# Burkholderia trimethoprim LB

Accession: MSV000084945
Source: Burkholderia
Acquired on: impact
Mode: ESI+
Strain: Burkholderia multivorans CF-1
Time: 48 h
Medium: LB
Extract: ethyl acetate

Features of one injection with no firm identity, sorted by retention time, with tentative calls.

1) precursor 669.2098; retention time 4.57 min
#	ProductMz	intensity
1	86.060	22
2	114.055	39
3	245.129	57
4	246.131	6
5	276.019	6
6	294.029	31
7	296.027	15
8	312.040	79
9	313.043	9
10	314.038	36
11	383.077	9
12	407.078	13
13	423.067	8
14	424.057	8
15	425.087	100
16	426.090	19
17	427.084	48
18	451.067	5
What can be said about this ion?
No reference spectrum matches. No confident formula. Low-mass fragments fit 114.055 C5H8NO2+, 86.060 C4H8NO+.

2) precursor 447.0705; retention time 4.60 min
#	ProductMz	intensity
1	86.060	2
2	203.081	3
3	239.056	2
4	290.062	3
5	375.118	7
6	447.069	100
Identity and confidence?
Composition C16H22Cl2N2NaO7+; not identified further. This ion alone may not settle the call.

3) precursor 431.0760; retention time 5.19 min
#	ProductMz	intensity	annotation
1	86.060	3	C4H8NO+
2	104.026	2	C4H7ClN+
3	179.031	2
4	181.096	2	C7H14N2NaO2+
5	206.081	2	C11H12NO3+
6	242.058	2	C11H13ClNO3+
7	260.069	3
8	274.067	4
9	359.122	10
10	360.125	2
11	373.114	2
12	395.098	10	C16H21ClN2NaO6+
13	396.099	2
14	431.074	100	C16H22Cl2N2NaO6+ precursor
What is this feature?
Likely formula C16H22Cl2N2O6 ([M+Na]+, ion C16H22Cl2N2NaO6+).

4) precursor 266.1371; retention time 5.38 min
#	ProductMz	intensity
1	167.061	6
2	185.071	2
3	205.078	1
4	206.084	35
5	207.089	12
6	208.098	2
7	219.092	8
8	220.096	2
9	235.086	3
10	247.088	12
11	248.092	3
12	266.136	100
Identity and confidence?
Composition C12H21NNaO4+; not identified further. This ion alone may not settle the call.

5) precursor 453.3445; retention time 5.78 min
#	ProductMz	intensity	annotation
1	86.097	20	C5H12N+
2	154.160	5	C10H20N+
3	199.182	7	C11H23N2O+
4	227.176	100	C12H23N2O2+
5	228.179	13
Annotation?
Likely formula C12H22N2O2 ([2M+H]+, ion C24H45N4O4+). Likely class: Carboxylic acids and derivatives. This ion alone may not settle the call.

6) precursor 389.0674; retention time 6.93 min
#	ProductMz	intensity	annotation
1	86.060	62	C4H8NO+
2	114.055	100	C5H8NO2+
3	148.039	7	C8H6NO2+
4	150.056	7	C8H8NO2+
5	175.061	5
6	176.047	26	C7H11ClNO2+
7	195.020	7	C10H8ClO2+
8	258.993	16	C11H9Cl2O3+
9	260.988	11
10	276.018	36	C11H12Cl2NO3+
11	278.016	15
Annotation?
Likely formula C16H18Cl2N2O5 ([M+H]+, ion C16H19Cl2N2O5+).

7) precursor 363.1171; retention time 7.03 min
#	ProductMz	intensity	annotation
1	256.075	9
2	257.082	5
3	270.090	7
4	275.077	4
5	281.084	47	C20H11NO+•
6	282.087	9
7	285.115	4
8	286.072	4
9	303.071	8
10	314.063	29	C20H12NOS+
11	315.069	13
12	330.059	28
13	331.065	39
14	332.066	10
15	346.089	100	C21H16NO2S+
16	347.092	21
17	348.089	5
18	363.115	13	C21H19N2O2S+ precursor
Best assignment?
Tentative composition C21H19N2O2S+.

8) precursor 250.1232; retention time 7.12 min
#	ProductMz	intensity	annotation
1	118.065	10	C8H8N+
2	144.081	24	C10H10N+
3	172.076	14	C11H10NO+
4	182.050	4
5	250.123	100	C17H16NO+ precursor
What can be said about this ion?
Likely formula C17H15NO ([M+H]+, ion C17H16NO+).
